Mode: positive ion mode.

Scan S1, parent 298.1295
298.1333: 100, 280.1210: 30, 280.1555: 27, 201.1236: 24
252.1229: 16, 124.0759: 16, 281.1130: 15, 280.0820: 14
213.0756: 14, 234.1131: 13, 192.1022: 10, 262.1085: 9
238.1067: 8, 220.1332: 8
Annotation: Neutral losses: 2 H2O to 262.1085, CH2O2 + H2O to 234.1131. Low-mass fragments fit 124.0759 C7H10NO+. No formula scored well. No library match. Retention time: 1.8 min.

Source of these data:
Source given for the study: environmental samples
Mass spectrometer: Q Exactive
Study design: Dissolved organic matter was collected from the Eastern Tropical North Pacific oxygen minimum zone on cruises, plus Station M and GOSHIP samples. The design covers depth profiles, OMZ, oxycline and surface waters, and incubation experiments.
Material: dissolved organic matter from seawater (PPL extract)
Setting: Station M
Extract: solid phase extraction (PPL), methanol
Method: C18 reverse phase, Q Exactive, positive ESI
Project: Lab ETNP 2017 and 2018
